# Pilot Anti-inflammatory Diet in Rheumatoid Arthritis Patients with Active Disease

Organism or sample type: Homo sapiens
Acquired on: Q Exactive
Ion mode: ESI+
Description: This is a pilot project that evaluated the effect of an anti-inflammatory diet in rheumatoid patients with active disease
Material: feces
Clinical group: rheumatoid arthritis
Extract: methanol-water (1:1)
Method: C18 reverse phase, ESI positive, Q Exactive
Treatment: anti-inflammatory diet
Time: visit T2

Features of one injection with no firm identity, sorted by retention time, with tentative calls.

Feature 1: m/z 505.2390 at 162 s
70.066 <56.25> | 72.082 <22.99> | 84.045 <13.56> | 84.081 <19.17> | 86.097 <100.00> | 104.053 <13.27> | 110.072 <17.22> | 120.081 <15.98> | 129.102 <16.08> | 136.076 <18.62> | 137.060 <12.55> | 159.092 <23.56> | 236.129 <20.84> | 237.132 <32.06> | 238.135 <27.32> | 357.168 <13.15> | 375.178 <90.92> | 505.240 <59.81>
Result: Fragments with one fitting formula: 159.092 C10H11N2+, 136.076 C8H10NO+, 129.102 C6H13N2O+, 120.081 C8H10N+, 110.072 C5H8N3+, 86.097 C5H12N+, 84.081 C5H10N+, 84.045 C4H6NO+, 70.066 C4H8N+. Possible markers: 159.092 (tryptophan immonium), 136.076 (tyrosine immonium), 120.081 (phenylalanine immonium).

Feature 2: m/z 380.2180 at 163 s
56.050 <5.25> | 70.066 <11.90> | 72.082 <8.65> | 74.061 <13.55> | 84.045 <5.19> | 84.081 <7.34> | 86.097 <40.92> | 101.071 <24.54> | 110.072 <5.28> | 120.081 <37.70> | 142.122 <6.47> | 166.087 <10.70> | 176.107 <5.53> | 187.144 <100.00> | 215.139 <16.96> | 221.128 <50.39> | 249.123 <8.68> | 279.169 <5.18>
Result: Ion C19H30N3O5+, likely [M+H]+ of C19H29N3O5; structure open. Class: Polypeptides.
Peak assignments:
  221.128 = C12H17N2O2+
  215.139 = C10H19N2O3+
  187.144 = C9H19N2O2+
  176.107 = C11H14NO+
  166.087 = C9H12NO2+
  142.122 = C8H16NO+
  120.081 = C8H10N+
  110.072 = C5H8N3+
  101.071 = C4H9N2O+
  86.097 = C5H12N+
  84.081 = C5H10N+
  84.045 = C4H6NO+
  74.061 = C3H8NO+
  72.082 = C4H10N+
  70.066 = C4H8N+
  56.050 = C3H6N+
Candidates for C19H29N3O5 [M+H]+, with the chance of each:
  Thr-Phe-Ile, CCC(C)C(NC(=O)C(Cc1ccccc1)NC(=O)C(N)C(C)O)C(=O)O (16%)
  Thr-Phe-Leu, CC(C)CC(NC(=O)C(Cc1ccccc1)NC(=O)C(N)C(C)O)C(=O)O (5%)
  none of these (79%)

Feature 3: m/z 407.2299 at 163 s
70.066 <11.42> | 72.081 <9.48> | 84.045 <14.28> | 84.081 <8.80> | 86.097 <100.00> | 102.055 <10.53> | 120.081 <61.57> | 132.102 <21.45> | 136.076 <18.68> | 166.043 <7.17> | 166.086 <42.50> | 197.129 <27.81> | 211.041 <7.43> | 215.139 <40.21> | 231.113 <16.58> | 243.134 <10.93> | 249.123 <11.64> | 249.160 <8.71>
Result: Tentatively Gln-Leu-Phe, CC(C)CC(NC(=O)C(N)CCC(N)=O)C(=O)NC(Cc1ccccc1)C(=O)O or a related isomer (C20H30N4O5, [M+H]+).
Peak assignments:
  249.160 = C14H21N2O2+
  249.123 = C13H17N2O3+
  243.134 = C11H19N2O4+
  231.113 = C13H15N2O2+
  215.139 = C10H19N2O3+
  197.129 = C10H17N2O2+
  166.086 = C9H12NO2+
  136.076 = C8H10NO+
  132.102 = C6H14NO2+
  120.081 = C8H10N+
  102.055 = C4H8NO2+
  86.097 = C5H12N+
  84.081 = C5H10N+
  84.045 = C4H6NO+
  72.081 = C4H10N+
  70.066 = C4H8N+

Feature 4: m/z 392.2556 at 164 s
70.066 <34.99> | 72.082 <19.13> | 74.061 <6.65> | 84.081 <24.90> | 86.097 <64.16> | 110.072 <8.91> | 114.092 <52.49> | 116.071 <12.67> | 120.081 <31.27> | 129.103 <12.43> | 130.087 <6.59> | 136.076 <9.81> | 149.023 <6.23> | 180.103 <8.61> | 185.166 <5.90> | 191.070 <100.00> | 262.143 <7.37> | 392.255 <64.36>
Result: Ion formula probably C21H34N3O4+.
Peak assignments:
  392.255 = C21H34N3O4+ (precursor)
  191.070 = C11H11O3+
  185.166 = C10H21N2O+
  180.103 = C10H14NO2+
  149.023 = C8H5O3+
  136.076 = C8H10NO+
  130.087 = C6H12NO2+
  129.103 = C6H13N2O+
  120.081 = C8H10N+
  116.071 = C5H10NO2+
  114.092 = C6H12NO+
  110.072 = C5H8N3+
  86.097 = C5H12N+
  84.081 = C5H10N+
  74.061 = C3H8NO+
  72.082 = C4H10N+
  70.066 = C4H8N+

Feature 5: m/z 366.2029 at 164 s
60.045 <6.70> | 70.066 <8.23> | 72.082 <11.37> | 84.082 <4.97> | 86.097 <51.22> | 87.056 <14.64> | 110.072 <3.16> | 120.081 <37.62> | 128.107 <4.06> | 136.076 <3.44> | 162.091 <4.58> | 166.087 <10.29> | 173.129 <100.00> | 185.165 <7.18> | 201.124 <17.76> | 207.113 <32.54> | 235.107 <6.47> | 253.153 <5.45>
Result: Tentatively Ser-Leu-Phe, CC(C)CC(NC(=O)C(N)CO)C(=O)NC(Cc1ccccc1)C(=O)O or a related isomer (C18H27N3O5, [M+H]+).
Peak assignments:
  235.107 = C12H15N2O3+
  207.113 = C11H15N2O2+
  201.124 = C9H17N2O3+
  185.165 = C10H21N2O+
  173.129 = C8H17N2O2+
  166.087 = C9H12NO2+
  162.091 = C10H12NO+
  128.107 = C7H14NO+
  120.081 = C8H10N+
  87.056 = C3H7N2O+
  86.097 = C5H12N+
  84.082 = C5H10N+
  72.082 = C4H10N+
  70.066 = C4H8N+
  60.045 = C2H6NO+
Candidates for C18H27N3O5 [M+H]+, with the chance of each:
  Ser-Leu-Phe, CC(C)CC(NC(=O)C(N)CO)C(=O)NC(Cc1ccccc1)C(=O)O (26%)
  Ser-Ile-Phe, CCC(C)C(NC(=O)C(N)CO)C(=O)NC(Cc1ccccc1)C(=O)O (7%)
  none of these (67%)

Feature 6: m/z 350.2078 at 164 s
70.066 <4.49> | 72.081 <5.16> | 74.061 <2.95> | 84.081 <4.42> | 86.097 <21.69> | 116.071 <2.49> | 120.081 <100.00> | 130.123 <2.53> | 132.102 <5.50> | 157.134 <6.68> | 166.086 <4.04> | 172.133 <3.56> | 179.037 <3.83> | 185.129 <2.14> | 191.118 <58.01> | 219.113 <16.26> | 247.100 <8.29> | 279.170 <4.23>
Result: Tentatively Ala-Phe-Ile, CCC(C)C(NC(=O)C(Cc1ccccc1)NC(=O)C(C)N)C(=O)O or a related isomer (C18H27N3O4, [M+H]+).
Peak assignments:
  279.170 = C15H23N2O3+ loss of C3H5NO
  219.113 = C12H15N2O2+
  191.118 = C11H15N2O+
  166.086 = C9H12NO2+
  157.134 = C8H17N2O+
  132.102 = C6H14NO2+
  120.081 = C8H10N+
  86.097 = C5H12N+
  84.081 = C5H10N+
  72.081 = C4H10N+
  70.066 = C4H8N+
Candidates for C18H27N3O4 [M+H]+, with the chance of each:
  Ala-Phe-Leu, CC(C)CC(NC(=O)C(Cc1ccccc1)NC(=O)C(C)N)C(=O)O (16%)
  Ala-Phe-Ile, CCC(C)C(NC(=O)C(Cc1ccccc1)NC(=O)C(C)N)C(=O)O (12%)
  none of these (72%)

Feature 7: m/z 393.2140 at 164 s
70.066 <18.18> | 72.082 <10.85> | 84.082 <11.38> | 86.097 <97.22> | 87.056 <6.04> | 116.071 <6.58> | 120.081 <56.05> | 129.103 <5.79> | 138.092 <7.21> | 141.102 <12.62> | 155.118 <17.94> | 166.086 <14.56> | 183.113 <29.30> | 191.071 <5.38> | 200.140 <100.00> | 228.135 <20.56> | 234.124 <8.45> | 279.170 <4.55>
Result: Tentatively Asn-Ile-Phe, CCC(C)C(NC(=O)C(N)CC(N)=O)C(=O)NC(Cc1ccccc1)C(=O)O or a related isomer (C19H28N4O5, [M+H]+).
Peak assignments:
  279.170 = C15H23N2O3+
  234.124 = C12H16N3O2+
  228.135 = C10H18N3O3+
  200.140 = C9H18N3O2+
  191.071 = C11H11O3+
  183.113 = C9H15N2O2+
  166.086 = C9H12NO2+
  155.118 = C8H15N2O+
  141.102 = C7H13N2O+
  138.092 = C8H12NO+
  129.103 = C6H13N2O+
  120.081 = C8H10N+
  116.071 = C5H10NO2+
  87.056 = C3H7N2O+
  86.097 = C5H12N+
  84.082 = C5H10N+
  72.082 = C4H10N+
  70.066 = C4H8N+
Candidates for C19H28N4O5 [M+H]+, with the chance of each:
  Asn-Ile-Phe, CCC(C)C(NC(=O)C(N)CC(N)=O)C(=O)NC(Cc1ccccc1)C(=O)O (9%)
  Asn-Leu-Phe, CC(C)CC(NC(=O)C(N)CC(N)=O)C(=O)NC(Cc1ccccc1)C(=O)O (8%)
  none of these (83%)

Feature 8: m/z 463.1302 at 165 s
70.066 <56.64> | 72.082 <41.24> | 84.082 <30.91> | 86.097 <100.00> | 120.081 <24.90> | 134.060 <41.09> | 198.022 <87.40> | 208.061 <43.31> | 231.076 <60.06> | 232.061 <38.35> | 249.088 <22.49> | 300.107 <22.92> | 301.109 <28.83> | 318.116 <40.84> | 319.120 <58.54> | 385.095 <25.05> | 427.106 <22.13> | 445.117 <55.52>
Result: Ion formula probably C20H23N4O7S+. A better scan would help confirm this.
Peak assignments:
  445.117 = C20H21N4O6S+ loss of H2O
  427.106 = C20H19N4O5S+ loss of 2 H2O
  385.095 = C15H19N3O7S+•
  319.120 = C18H15N4O2+
  318.116 = C17H20NO3S+
  300.107 = C11H16N4O6+•
  249.088 = C12H13N2O4+
  208.061 = C10H10NO4+
  198.022 = C8H8NO3S+
  134.060 = C8H8NO+
  120.081 = C8H10N+
  86.097 = C5H12N+
  84.082 = C5H10N+
  72.082 = C4H10N+
  70.066 = C4H8N+

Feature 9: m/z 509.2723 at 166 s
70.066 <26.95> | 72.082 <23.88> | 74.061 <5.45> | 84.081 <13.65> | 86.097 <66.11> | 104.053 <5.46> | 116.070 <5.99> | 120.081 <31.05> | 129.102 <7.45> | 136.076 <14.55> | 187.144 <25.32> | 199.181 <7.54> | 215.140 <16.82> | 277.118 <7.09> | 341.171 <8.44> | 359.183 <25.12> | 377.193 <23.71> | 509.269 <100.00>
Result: Fragments with one fitting formula: 136.076 C8H10NO+, 129.102 C6H13N2O+, 120.081 C8H10N+, 116.070 C5H10NO2+, 86.097 C5H12N+, 84.081 C5H10N+, 74.061 C3H8NO+. Possible markers: 136.076 (tyrosine immonium), 120.081 (phenylalanine immonium), 86.097 (leucine or isoleucine immonium).

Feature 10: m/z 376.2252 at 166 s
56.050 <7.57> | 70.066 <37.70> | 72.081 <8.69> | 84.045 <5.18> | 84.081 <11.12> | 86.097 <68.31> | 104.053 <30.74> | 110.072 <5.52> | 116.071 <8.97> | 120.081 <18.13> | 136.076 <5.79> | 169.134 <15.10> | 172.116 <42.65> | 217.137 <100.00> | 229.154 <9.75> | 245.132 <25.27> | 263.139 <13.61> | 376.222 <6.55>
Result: Fragments with one fitting formula: 169.134 C9H17N2O+, 136.076 C8H10NO+, 120.081 C8H10N+, 116.071 C5H10NO2+, 110.072 C5H8N3+, 86.097 C5H12N+, 84.081 C5H10N+, 84.045 C4H6NO+, 72.081 C4H10N+, 70.066 C4H8N+. Possible markers: 120.081 (phenylalanine immonium), 86.097 (leucine or isoleucine immonium), 70.066 (proline immonium). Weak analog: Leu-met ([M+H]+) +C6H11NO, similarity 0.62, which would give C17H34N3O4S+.

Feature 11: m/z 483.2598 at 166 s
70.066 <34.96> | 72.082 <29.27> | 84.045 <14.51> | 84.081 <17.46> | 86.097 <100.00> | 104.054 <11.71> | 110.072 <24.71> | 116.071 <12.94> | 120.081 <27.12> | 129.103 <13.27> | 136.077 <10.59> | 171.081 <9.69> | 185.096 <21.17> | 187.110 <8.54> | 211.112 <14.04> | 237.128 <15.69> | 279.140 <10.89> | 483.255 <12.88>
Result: Fragments with one fitting formula: 129.103 C6H13N2O+, 120.081 C8H10N+, 116.071 C5H10NO2+, 110.072 C5H8N3+, 86.097 C5H12N+, 84.081 C5H10N+, 72.082 C4H10N+. Possible markers: 120.081 (phenylalanine immonium), 110.072 (histidine immonium), 86.097 (leucine or isoleucine immonium).

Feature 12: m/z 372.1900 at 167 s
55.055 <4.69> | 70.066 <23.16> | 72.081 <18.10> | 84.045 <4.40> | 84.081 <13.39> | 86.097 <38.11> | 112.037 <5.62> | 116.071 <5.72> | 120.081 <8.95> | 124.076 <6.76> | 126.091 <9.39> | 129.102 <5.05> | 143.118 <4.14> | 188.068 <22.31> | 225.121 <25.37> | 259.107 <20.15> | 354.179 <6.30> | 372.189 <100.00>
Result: Tentatively Ala-Leu-Phe, CC(C)CC(NC(=O)C(C)N)C(=O)NC(Cc1ccccc1)C(=O)O or a related isomer (C18H27N3O4, [M+Na]+). This ion alone may not settle the call.
Peak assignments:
  372.189 = C18H27N3NaO4+ (precursor)
  354.179 = C18H25N3NaO3+ loss of H2O
  259.107 = C12H16N2NaO3+
  225.121 = C9H18N2NaO3+
  188.068 = C9H11NNaO2+
  143.118 = C7H15N2O+
  129.102 = C6H13N2O+
  126.091 = C7H12NO+
  124.076 = C7H10NO+
  120.081 = C8H10N+
  116.071 = C5H10NO2+
  112.037 = C3H7NNaO2+
  86.097 = C5H12N+
  84.081 = C5H10N+
  84.045 = C4H6NO+
  72.081 = C4H10N+
  70.066 = C4H8N+
  55.055 = C4H7+

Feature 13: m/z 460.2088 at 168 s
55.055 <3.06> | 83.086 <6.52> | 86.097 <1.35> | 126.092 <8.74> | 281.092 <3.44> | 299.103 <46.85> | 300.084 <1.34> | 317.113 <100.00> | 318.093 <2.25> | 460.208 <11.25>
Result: Ion formula probably C23H30N3O7+. A better scan would help confirm this.
Peak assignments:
  460.208 = C23H30N3O7+ (precursor)
  317.113 = C16H17N2O5+
  299.103 = C16H15N2O4+
  126.092 = C7H12NO+
  83.086 = C6H11+

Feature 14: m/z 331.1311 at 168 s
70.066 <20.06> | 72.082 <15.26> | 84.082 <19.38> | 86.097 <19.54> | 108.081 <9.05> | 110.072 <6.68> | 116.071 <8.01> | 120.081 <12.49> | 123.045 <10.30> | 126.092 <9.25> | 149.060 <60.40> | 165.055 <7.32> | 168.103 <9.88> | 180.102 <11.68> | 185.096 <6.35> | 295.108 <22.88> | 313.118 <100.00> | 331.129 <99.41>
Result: Ion formula probably C17H19N2O5+.
Peak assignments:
  331.129 = C17H19N2O5+ (precursor)
  313.118 = C17H17N2O4+ loss of H2O
  295.108 = C17H15N2O3+ loss of 2 H2O
  185.096 = C13H13O+
  180.102 = C10H14NO2+
  168.103 = C9H14NO2+
  165.055 = C9H9O3+
  149.060 = C9H9O2+
  126.092 = C7H12NO+
  123.045 = C7H7O2+
  120.081 = C8H10N+
  116.071 = C5H10NO2+
  108.081 = C7H10N+
  86.097 = C5H12N+
  84.082 = C5H10N+
  72.082 = C4H10N+
  70.066 = C4H8N+

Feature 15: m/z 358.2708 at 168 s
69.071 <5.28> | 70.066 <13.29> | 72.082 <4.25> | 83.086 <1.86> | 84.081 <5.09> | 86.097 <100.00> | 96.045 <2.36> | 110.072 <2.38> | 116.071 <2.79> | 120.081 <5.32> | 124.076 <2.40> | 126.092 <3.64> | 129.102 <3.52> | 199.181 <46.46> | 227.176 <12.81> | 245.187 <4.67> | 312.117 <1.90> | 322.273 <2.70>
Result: Ion C18H36N3O4+, likely [M+H]+ of C18H35N3O4; structure open.
Peak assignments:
  245.187 = C12H25N2O3+
  227.176 = C12H23N2O2+
  199.181 = C11H23N2O+
  120.081 = C8H10N+
  86.097 = C5H12N+
  84.081 = C5H10N+
  72.082 = C4H10N+
  70.066 = C4H8N+
  69.071 = C5H9+
Candidates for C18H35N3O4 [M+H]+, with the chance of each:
  Leu-leu-leu, CC(C)CC(N)C(=O)NC(CC(C)C)C(=O)NC(CC(C)C)C(=O)O (15%)
  Ile-Ile-Ile, CCC(C)C(N)C(=O)NC(C(=O)NC(C(=O)O)C(C)CC)C(C)CC (4%)
  none of these (81%)

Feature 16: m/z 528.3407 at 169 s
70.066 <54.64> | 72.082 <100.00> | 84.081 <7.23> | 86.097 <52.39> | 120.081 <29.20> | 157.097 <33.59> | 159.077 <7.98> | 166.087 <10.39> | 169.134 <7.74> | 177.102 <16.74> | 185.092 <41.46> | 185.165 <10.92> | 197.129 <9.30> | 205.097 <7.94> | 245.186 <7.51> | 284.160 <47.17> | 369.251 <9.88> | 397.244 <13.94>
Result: Ion C25H46N5O7+, likely [M+H]+ of C25H45N5O7; structure open.
Peak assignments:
  397.244 = C19H33N4O5+
  369.251 = C18H33N4O4+
  284.160 = C13H22N3O4+
  245.186 = C12H25N2O3+
  205.097 = C11H13N2O2+
  197.129 = C10H17N2O2+
  185.165 = C10H21N2O+
  185.092 = C8H13N2O3+
  177.102 = C10H13N2O+
  169.134 = C9H17N2O+
  166.087 = C9H12NO2+
  159.077 = C6H11N2O3+
  157.097 = C7H13N2O2+
  120.081 = C8H10N+
  86.097 = C5H12N+
  84.081 = C5H10N+
  72.082 = C4H10N+
  70.066 = C4H8N+

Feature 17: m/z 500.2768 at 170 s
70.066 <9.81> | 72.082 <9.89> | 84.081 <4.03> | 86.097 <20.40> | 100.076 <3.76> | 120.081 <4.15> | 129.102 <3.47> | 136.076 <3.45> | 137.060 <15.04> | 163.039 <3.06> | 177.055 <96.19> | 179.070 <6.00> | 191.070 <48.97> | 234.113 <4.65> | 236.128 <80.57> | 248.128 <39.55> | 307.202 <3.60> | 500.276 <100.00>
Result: Ion C27H38N3O6+, likely [M+H]+ of C27H37N3O6; structure open.
Peak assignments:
  500.276 = C27H38N3O6+ (precursor)
  248.128 = C14H18NO3+
  236.128 = C13H18NO3+
  234.113 = C13H16NO3+
  191.070 = C11H11O3+
  179.070 = C10H11O3+
  177.055 = C10H9O3+
  137.060 = C8H9O2+
  120.081 = C8H10N+
  86.097 = C5H12N+
  84.081 = C5H10N+
  72.082 = C4H10N+
  70.066 = C4H8N+
Candidates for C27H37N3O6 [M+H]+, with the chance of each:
  COc1cc(C=CC(=O)NCCCCNCCCNC(=O)CCc2ccc(O)c(OC)c2)ccc1O (in silico) (11%)
  none of these (89%)

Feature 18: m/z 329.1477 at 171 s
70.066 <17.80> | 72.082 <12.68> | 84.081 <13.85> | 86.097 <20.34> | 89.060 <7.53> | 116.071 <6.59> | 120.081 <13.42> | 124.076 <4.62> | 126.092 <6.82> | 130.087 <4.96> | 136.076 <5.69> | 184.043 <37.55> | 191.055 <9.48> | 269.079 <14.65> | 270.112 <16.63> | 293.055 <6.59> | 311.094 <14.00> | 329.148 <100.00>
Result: The ion is C16H22N2NaO4+. This ion alone may not settle the call.
Peak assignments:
  329.148 = C16H22N2NaO4+ (precursor)
  270.112 = C16H16NO3+ loss of H6NNaO
  269.079 = C14H14NaO4+ loss of C2H8N2
  191.055 = C8H10NNaO3+•
  136.076 = C8H10NO+
  130.087 = C6H12NO2+
  126.092 = C7H12NO+
  124.076 = C7H10NO+
  120.081 = C8H10N+
  116.071 = C5H10NO2+
  86.097 = C5H12N+
  84.081 = C5H10N+
  72.082 = C4H10N+
  70.066 = C4H8N+

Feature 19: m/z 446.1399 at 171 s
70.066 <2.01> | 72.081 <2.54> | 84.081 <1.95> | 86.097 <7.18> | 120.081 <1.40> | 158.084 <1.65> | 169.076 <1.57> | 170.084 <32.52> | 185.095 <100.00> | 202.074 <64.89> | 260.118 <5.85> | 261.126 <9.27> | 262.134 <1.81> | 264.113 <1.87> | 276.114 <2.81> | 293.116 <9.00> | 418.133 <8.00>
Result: Fragments with one fitting formula: 86.097 C5H12N+. Formula candidates: C23H26Cl2N3O2+ (score 0.47, explains 97%).

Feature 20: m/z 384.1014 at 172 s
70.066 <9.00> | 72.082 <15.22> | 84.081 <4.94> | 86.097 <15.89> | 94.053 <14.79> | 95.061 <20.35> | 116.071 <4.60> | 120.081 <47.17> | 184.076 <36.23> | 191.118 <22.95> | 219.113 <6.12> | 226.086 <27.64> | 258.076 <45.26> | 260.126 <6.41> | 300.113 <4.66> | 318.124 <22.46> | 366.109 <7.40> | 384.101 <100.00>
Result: Formula candidates: C19H18N3O4S+ (score 0.84, explains 85%). If right, neutral C19H17N3O4S, [M+H]+. Under C19H18N3O4S+: fragments: 318.124 C19H16N3O2+, 300.113 C19H14N3O+, 258.076 C14H12NO4+, 120.081 C8H10N+, 116.071 C5H10NO2+, 95.061 C5H7N2+, 84.081 C5H10N+, 72.082 C4H10N+, 70.066 C4H8N+.

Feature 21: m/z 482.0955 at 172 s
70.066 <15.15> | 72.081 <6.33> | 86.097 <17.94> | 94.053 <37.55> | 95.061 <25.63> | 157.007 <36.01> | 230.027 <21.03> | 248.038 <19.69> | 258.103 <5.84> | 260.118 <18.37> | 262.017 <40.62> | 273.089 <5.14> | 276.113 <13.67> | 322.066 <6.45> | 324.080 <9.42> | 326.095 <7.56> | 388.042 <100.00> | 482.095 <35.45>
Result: Tentatively O=S(=O)(Nc1ccccn1)c1ccc(Nc2ccc(S(=O)(=O)Nc3ccccn3)cc2)cc1 or a related isomer (C22H19N5O4S2, [M+H]+).
Peak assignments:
  482.095 = C22H20N5O4S2+ (precursor)
  388.042 = C17H14N3O4S2+ loss of C5H6N2
  322.066 = C17H12N3O2S+
  262.017 = C12H8NO4S+
  248.038 = C12H10NO3S+
  157.007 = C5H5N2O2S+
  95.061 = C5H7N2+
  94.053 = C5H6N2+•
  72.081 = C4H10N+
  70.066 = C4H8N+
Candidates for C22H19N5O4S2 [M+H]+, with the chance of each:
  O=S(=O)(Nc1ccccn1)c1ccc(Nc2ccc(S(=O)(=O)Nc3ccccn3)cc2)cc1 (40%)
  none of these (60%)

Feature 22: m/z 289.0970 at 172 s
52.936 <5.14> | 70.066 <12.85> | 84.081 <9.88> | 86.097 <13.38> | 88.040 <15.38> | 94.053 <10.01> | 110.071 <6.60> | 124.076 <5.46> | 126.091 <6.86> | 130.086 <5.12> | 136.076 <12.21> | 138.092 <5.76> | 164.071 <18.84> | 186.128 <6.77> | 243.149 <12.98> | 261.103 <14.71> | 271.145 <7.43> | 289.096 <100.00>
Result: Ion formula probably C18H13N2O2+.

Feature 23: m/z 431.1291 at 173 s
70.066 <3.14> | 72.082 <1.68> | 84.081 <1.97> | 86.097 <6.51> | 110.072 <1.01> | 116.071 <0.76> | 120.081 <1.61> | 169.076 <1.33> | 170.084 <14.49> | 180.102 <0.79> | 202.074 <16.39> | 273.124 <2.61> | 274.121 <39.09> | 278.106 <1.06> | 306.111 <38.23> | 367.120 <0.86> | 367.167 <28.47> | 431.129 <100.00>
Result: Ion formula probably C22H19N6O2S+.
Peak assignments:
  431.129 = C22H19N6O2S+ (precursor)
  367.167 = C22H19N6+ loss of O2S
  306.111 = C17H14N4O2+•
  274.121 = C17H14N4+•
  202.074 = C11H10N2O2+•
  170.084 = C11H10N2+•
  120.081 = C8H10N+
  84.081 = C5H10N+
  72.082 = C4H10N+
  70.066 = C4H8N+
Candidates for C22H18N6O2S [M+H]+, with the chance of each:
  O=S(=O)(Nc1ccccn1)c1ccc(N=Nc2ccc(Nc3ccncc3)cc2)cc1 (in silico) (16%)
  none of these (84%)

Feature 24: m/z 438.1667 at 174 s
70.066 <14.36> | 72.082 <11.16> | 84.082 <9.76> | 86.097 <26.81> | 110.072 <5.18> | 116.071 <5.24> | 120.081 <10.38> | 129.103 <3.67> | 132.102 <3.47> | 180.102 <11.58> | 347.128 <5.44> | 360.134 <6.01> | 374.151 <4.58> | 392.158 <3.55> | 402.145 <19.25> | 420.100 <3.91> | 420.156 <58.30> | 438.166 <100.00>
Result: Ion formula probably C23H24N3O6+. This ion alone may not settle the call.
Peak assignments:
  438.166 = C23H24N3O6+ (precursor)
  420.156 = C23H22N3O5+ loss of H2O
  402.145 = C23H20N3O4+ loss of 2 H2O
  374.151 = C22H20N3O3+ loss of CH2O2 + H2O
  360.134 = C21H18N3O3+ loss of C2H6O3
  347.128 = C22H19O4+ loss of CH5N3O2
  180.102 = C10H14NO2+
  132.102 = C6H14NO2+
  129.103 = C6H13N2O+
  120.081 = C8H10N+
  116.071 = C5H10NO2+
  110.072 = C5H8N3+
  86.097 = C5H12N+
  84.082 = C5H10N+
  72.082 = C4H10N+
  70.066 = C4H8N+

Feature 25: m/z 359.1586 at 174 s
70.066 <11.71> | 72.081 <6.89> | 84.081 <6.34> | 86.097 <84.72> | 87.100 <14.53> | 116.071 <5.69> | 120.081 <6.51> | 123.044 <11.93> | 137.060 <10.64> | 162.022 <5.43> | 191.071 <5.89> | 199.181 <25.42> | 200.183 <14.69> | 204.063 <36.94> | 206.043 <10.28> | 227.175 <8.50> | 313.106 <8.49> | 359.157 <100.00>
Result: Ion C17H24N2NaO5+, likely [M+Na]+ of C17H24N2O5; structure open. A better scan would help confirm this.
Peak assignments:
  359.157 = C17H24N2NaO5+ (precursor)
  313.106 = C16H18NaO5+ loss of CH6N2
  206.043 = C8H9NNaO4+
  204.063 = C9H11NNaO3+
  191.071 = C11H11O3+
  137.060 = C8H9O2+
  123.044 = C7H7O2+
  120.081 = C8H10N+
  116.071 = C5H10NO2+
  86.097 = C5H12N+
  84.081 = C5H10N+
  72.081 = C4H10N+
  70.066 = C4H8N+
